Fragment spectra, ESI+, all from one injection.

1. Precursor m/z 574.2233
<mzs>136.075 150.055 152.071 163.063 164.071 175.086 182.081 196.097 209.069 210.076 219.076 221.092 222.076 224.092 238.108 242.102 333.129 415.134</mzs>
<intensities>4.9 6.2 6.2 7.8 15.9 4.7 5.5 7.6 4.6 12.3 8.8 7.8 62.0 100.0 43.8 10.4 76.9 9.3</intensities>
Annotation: By mass alone: 152.071 C8H10NO2+. Tentative formulas, best first: C24H36N3O13+ 0.23. RT 1.2 min.

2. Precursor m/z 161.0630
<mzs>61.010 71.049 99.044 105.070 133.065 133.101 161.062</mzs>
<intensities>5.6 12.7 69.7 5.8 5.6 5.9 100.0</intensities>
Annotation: Tentative composition C7H13O2S+. RT 1.3 min.
Ranked candidates for C7H13O2S [M]+: [(E)-4-methoxy-4-oxobut-2-enyl]-dimethylsulfanium, COC(=O)C=CC[S+](C)C: 0.10; C=C(C[S+](C)C)C(=O)OC (in silico): 0.05; CC(=O)C(=O)CC[S+](C)C (in silico): 0.04; other: 0.81
Assigned peaks: 61.010 = C2H5S+; 71.049 = C4H7O+ (loss of C3H6OS); 99.044 = C5H7O2+ (loss of C2H6S); 161.062 = C7H13O2S+ precursor

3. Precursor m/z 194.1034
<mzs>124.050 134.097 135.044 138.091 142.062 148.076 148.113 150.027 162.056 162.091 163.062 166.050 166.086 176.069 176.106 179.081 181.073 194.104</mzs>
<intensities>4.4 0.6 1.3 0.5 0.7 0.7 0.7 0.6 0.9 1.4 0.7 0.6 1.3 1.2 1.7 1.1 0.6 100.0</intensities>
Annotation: Tentative composition C8H12N5O+. RT 1.6 min.

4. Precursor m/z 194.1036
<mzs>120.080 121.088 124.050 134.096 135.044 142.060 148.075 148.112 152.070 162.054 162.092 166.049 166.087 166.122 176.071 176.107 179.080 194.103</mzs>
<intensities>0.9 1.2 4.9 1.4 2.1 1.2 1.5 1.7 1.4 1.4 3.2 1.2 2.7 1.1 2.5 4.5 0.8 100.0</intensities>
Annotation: Tentative composition C8H12N5O+. RT 1.5 min.

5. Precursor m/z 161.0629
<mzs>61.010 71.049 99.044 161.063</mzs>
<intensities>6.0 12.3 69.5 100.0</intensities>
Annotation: Tentative composition C7H13O2S+. RT 1.1 min.
Ranked candidates for C7H13O2S [M]+: [(E)-4-methoxy-4-oxobut-2-enyl]-dimethylsulfanium, COC(=O)C=CC[S+](C)C: 0.10; C=C(C[S+](C)C)C(=O)OC (in silico): 0.05; CC(=O)C(=O)CC[S+](C)C (in silico): 0.04; other: 0.81
Assigned peaks: 61.010 = C2H5S+; 71.049 = C4H7O+ (loss of C3H6OS); 99.044 = C5H7O2+ (loss of C2H6S); 161.063 = C7H13O2S+ precursor

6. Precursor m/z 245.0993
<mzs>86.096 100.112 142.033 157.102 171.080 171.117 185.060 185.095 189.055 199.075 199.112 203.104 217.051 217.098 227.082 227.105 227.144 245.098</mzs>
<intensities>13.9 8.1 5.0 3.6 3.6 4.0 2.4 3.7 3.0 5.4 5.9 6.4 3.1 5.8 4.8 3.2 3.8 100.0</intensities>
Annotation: By mass alone: 171.117 C13H15+, 157.102 C12H13+, 86.096 C5H12N+. Possible markers: 86.096 (leucine or isoleucine immonium). RT 1.4 min.

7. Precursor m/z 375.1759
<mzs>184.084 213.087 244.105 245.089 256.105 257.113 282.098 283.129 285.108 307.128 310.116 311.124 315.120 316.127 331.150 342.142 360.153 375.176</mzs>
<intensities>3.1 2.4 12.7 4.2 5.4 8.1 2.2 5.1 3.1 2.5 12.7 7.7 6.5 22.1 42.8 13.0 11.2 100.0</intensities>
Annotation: C16H27N2O8+; most likely C16H26N2O8 as [M+H]+. No structure assigned. This scan alone may not settle the call. RT 1.1 min.
Assigned peaks: 213.087 = C9H13N2O4+; 244.105 = C10H16N2O5+•; 256.105 = C11H16N2O5+•; 257.113 = C11H17N2O5+; 282.098 = C13H16NO6+ (loss of C3H11NO2); 283.129 = C13H19N2O5+ (loss of C3H8O3); 285.108 = C12H17N2O6+ (loss of C4H10O2); 307.128 = C15H19N2O5+ (loss of CH8O3); 310.116 = C14H18N2O6+•; 311.124 = C14H19N2O6+ (loss of C2H8O2); 315.120 = C13H19N2O7+ (loss of C3H8O); 316.127 = C13H20N2O7+•; 331.150 = C14H23N2O7+ (loss of C2H4O); 342.142 = C15H22N2O7+•; 360.153 = C15H24N2O8+•; 375.176 = C16H27N2O8+ precursor

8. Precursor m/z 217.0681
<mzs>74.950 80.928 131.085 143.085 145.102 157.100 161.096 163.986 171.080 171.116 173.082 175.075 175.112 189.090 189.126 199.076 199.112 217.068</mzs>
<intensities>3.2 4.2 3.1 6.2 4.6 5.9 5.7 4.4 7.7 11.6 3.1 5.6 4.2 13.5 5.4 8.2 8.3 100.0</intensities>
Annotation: By mass alone: 143.085 C11H11+, 131.085 C10H11+. RT 1.0 min.

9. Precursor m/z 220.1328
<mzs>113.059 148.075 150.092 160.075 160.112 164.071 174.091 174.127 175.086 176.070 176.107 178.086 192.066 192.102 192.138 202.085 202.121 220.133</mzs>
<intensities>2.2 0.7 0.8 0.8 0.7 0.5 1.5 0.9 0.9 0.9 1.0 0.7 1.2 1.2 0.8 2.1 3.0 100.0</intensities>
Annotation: C13H18NO2+; most likely C13H17NO2 as [M+H]+. No structure assigned. RT 1.2 min.
Ranked candidates for C13H17NO2 [M+H]+: Dihydrosecurinine, O=C1CC2=CCC3CC2(O1)C1CCCCN31: 0.17; other: 0.83
Assigned peaks: 113.059 = C6H9O2+; 148.075 = C9H10NO+ (loss of C4H8O); 150.092 = C9H12NO+ (loss of C4H6O); 160.075 = C10H10NO+ (loss of C3H8O); 160.112 = C11H14N+ (loss of C2H4O2); 164.071 = C9H10NO2+ (loss of C4H8); 174.091 = C11H12NO+ (loss of C2H6O); 174.127 = C12H16N+ (loss of CH2O2); 176.070 = C10H10NO2+ (loss of C3H8); 176.107 = C11H14NO+ (loss of C2H4O); 178.086 = C10H12NO2+ (loss of C3H6); 192.102 = C11H14NO2+ (loss of C2H4); 192.138 = C12H18NO+ (loss of CO); 220.133 = C13H18NO2+ precursor

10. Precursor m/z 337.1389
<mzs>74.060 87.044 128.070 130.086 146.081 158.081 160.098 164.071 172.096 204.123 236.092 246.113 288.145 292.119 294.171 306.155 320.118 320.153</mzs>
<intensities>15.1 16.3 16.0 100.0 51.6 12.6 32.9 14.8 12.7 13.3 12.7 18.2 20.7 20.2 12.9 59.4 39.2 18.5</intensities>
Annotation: Tentative composition C16H21N2O6+. RT 1.4 min.
Assigned peaks: 74.060 = C3H8NO+; 87.044 = C4H7O2+; 128.070 = C6H10NO2+; 130.086 = C6H12NO2+; 146.081 = C6H12NO3+; 158.081 = C7H12NO3+; 160.098 = C7H14NO3+; 164.071 = C9H10NO2+; 172.096 = C8H14NO3+; 236.092 = C12H14NO4+; 246.113 = C14H16NO3+ (loss of C2H5NO3); 292.119 = C15H18NO5+ (loss of CH3NO)

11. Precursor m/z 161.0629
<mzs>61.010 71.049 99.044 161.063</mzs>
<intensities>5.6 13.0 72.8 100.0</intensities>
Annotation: Tentative composition C7H13O2S+. RT 1.1 min.
Ranked candidates for C7H13O2S [M]+: [(E)-4-methoxy-4-oxobut-2-enyl]-dimethylsulfanium, COC(=O)C=CC[S+](C)C: 0.10; C=C(C[S+](C)C)C(=O)OC (in silico): 0.05; CC(=O)C(=O)CC[S+](C)C (in silico): 0.04; other: 0.81
Assigned peaks: 61.010 = C2H5S+; 71.049 = C4H7O+ (loss of C3H6OS); 99.044 = C5H7O2+ (loss of C2H6S); 161.063 = C7H13O2S+ precursor

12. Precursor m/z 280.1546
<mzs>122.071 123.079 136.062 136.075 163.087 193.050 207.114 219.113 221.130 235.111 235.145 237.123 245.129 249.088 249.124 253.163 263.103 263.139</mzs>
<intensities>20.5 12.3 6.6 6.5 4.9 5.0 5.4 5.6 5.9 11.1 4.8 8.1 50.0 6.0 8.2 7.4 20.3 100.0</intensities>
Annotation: Tentative composition C15H22NO4+. This scan alone may not settle the call. Much of the strong signal is not assigned to this ion. RT 1.3 min.

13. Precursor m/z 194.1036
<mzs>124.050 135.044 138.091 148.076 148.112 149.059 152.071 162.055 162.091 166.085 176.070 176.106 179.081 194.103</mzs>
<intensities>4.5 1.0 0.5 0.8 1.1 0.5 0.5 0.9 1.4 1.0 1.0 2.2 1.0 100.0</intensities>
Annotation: Tentative composition C8H12N5O+. RT 1.6 min.

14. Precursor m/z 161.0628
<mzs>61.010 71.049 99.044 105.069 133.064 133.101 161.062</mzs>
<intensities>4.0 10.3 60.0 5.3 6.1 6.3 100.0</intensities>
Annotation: Tentative composition C7H13O2S+. This spectrum alone may not be enough to confirm it. RT 1.4 min.
Assigned peaks: 61.010 = C2H5S+; 71.049 = C4H7O+ (loss of C3H6OS); 99.044 = C5H7O2+ (loss of C2H6S); 161.062 = C7H13O2S+ precursor

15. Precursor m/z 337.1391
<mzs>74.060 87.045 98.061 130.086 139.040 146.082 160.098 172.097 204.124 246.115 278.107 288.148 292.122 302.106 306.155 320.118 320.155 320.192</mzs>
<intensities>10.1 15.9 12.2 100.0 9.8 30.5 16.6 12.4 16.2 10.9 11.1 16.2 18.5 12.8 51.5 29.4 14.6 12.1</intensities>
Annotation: Tentative composition C16H21N2O6+. RT 1.3 min.
Assigned peaks: 74.060 = C3H8NO+; 87.045 = C4H7O2+; 98.061 = C5H8NO+; 130.086 = C6H12NO2+; 139.040 = C7H7O3+; 146.082 = C6H12NO3+; 160.098 = C7H14NO3+; 172.097 = C8H14NO3+

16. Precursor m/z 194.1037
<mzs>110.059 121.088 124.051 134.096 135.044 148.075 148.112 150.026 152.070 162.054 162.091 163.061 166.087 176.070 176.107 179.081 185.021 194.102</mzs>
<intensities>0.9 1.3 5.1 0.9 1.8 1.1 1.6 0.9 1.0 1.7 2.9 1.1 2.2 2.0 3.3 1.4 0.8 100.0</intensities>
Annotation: Tentative composition C8H12N5O+. RT 1.5 min.

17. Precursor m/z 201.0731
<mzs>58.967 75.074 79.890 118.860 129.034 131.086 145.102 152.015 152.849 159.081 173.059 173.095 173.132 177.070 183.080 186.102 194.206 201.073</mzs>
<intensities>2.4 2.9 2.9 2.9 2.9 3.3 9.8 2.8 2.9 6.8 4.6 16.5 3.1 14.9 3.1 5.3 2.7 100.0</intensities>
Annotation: Not annotated. RT 1.0 min.

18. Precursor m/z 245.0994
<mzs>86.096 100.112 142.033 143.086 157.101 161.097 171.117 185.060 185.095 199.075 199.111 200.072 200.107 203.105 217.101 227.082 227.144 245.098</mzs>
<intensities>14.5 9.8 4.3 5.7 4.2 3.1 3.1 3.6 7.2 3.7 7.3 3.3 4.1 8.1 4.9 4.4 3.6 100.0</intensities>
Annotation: By mass alone: 171.117 C13H15+, 157.101 C12H13+, 143.086 C11H11+, 86.096 C5H12N+. Possible markers: 86.096 (leucine or isoleucine immonium). RT 1.4 min.

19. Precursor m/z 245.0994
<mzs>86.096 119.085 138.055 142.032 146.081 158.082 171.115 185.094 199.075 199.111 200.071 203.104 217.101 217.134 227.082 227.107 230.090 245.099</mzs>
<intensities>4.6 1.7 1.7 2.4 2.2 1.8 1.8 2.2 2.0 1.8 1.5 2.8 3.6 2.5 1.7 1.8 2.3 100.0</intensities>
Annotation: By mass alone: 138.055 C7H8NO2+, 119.085 C9H11+, 86.096 C5H12N+. Possible markers: 86.096 (leucine or isoleucine immonium). RT 1.1 min.

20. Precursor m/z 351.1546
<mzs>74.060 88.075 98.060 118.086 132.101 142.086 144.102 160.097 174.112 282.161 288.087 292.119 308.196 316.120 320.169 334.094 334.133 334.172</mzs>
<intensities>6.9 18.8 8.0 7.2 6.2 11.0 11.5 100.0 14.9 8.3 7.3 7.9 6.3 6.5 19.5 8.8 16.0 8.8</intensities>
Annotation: C17H23N2O6+; most likely C17H22N2O6 as [M+H]+. No structure assigned. RT 1.6 min.
Assigned peaks: 74.060 = C3H8NO+; 88.075 = C4H10NO+; 98.060 = C5H8NO+; 118.086 = C5H12NO2+; 132.101 = C6H14NO2+; 142.086 = C7H12NO2+; 144.102 = C7H14NO2+; 160.097 = C7H14NO3+; 174.112 = C8H16NO3+; 288.087 = C15H14NO5+ (loss of C2H9NO)

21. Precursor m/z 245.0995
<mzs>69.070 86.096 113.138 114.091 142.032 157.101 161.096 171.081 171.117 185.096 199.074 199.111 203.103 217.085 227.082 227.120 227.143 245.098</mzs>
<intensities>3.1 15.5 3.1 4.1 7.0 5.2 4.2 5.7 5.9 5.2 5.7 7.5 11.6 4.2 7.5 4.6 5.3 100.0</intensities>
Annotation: By mass alone: 171.117 C13H15+, 157.101 C12H13+, 114.091 C6H12NO+, 86.096 C5H12N+, 69.070 C5H9+. Possible markers: 86.096 (leucine or isoleucine immonium). RT 1.5 min.

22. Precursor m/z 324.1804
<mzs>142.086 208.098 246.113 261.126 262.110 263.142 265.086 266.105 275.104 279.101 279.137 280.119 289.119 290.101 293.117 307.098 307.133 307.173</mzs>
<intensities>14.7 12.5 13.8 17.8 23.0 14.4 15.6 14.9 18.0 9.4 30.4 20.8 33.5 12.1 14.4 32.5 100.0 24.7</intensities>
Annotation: Tentative composition C17H26NO5+. This scan alone may not settle the call. Much of the strong signal is not assigned to this ion. RT 1.6 min.

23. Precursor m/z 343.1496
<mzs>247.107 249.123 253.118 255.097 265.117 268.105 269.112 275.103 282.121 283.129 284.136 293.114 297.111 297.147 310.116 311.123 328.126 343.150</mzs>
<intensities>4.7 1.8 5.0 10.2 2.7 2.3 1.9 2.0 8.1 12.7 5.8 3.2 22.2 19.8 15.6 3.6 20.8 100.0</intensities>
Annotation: C15H23N2O7+; most likely C15H22N2O7 as [M+H]+. No structure assigned. Class: Carboxylic acids and derivatives. RT 1.1 min.
Assigned peaks: 247.107 = C13H15N2O3+ (loss of C2H8O4); 249.123 = C13H17N2O3+ (loss of C2H6O4); 253.118 = C12H17N2O4+ (loss of C3H6O3); 255.097 = C11H15N2O5+ (loss of C4H8O2); 265.117 = C13H17N2O4+ (loss of C2H6O3); 268.105 = C12H16N2O5+•; 269.112 = C12H17N2O5+ (loss of C3H6O2); 275.103 = C14H15N2O4+ (loss of CH8O3); 282.121 = C13H18N2O5+•; 283.129 = C13H19N2O5+ (loss of C2H4O2); 284.136 = C13H20N2O5+•; 293.114 = C14H17N2O5+ (loss of CH6O2); 310.116 = C14H18N2O6+•; 311.123 = C14H19N2O6+ (loss of CH4O); 328.126 = C14H20N2O7+•; 343.150 = C15H23N2O7+ precursor

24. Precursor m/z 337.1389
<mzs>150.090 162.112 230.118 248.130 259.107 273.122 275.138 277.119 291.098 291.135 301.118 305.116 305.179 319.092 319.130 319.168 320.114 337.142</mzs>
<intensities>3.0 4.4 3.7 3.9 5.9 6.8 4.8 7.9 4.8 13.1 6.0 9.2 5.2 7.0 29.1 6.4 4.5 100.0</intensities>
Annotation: Precursor loses 2 H2O to 301.118, CH2O2 to 291.135, C2H4O2 to 277.119, CH2O2 + H2O to 273.122. By mass alone: 162.112 C7H16NO3+. RT 1.5 min.

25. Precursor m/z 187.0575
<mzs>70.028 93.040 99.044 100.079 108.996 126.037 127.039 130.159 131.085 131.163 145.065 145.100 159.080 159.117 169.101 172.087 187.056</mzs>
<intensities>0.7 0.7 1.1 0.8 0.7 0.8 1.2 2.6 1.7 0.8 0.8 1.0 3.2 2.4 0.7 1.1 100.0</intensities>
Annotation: Unknown. RT 1.0 min.

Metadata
Source given for the study: environmental samples
MS platform: Q Exactive
Preparation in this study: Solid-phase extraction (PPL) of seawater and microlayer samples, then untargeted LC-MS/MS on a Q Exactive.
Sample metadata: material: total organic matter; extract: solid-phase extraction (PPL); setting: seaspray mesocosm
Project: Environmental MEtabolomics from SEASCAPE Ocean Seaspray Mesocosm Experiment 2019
